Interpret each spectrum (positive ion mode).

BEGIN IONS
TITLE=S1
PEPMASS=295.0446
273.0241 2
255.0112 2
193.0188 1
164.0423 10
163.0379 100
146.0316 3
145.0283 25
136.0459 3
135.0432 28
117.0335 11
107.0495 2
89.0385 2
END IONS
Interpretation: Ion formula C13H11O8+; adduct and structure open. Likely class: Cinnamic acids and derivatives. Elutes at 3.7 min.
Candidates, with the chance of each: caftaric acid, O=C(C=Cc1ccc(O)c(O)c1)OC(C(=O)O)C(O)C(=O)O as [M+H-H2O]+ (0.30); O=C(O)C=C(OC(=O)C=Cc1ccc(O)c(O)c1)C(=O)O as [M+H]+ (in silico) (0.08); not listed (0.62)
Peak assignments: 117.0335 C8H5O+; 135.0432 C8H7O2+; 145.0283 C9H5O2+; 163.0379 C9H7O3+

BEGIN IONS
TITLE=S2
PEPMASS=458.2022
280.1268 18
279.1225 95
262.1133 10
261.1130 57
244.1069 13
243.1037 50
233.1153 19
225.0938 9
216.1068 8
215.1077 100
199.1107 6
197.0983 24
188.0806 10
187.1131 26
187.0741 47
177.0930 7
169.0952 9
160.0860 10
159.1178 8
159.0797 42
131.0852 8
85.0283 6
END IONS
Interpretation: Ion formula C21H32NO10+; adduct and structure open. Elutes at 2.9 min.
Peak assignments: 85.0283 C4H5O2+; 131.0852 C10H11+; 159.0797 C11H11O+; 187.0741 C12H11O2+; 199.1107 C14H15O+; 243.1037 C18H13N+•; 261.1130 C15H17O4+; 279.1225 C15H19O5+

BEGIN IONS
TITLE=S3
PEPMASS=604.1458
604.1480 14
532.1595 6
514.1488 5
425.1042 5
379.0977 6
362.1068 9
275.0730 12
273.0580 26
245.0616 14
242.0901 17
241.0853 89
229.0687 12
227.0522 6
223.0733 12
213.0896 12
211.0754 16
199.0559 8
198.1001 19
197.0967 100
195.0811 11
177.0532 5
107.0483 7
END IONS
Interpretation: Ranked ion formulas (unconfirmed): C19H30N3O19+ (100% of fragment height). Elutes at 3.8 min.

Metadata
Source given for the study: food metagenome
Instrument: maXis
Study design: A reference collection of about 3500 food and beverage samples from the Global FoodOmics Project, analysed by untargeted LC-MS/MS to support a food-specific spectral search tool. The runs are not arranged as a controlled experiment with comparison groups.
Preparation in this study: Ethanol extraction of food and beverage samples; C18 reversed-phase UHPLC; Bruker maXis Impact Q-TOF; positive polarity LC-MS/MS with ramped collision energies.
Material: food and beverage
Method: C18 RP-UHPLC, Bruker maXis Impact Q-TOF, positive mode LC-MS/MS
Extract: ethanol
Dataset: Global Foodomics dataset 3500
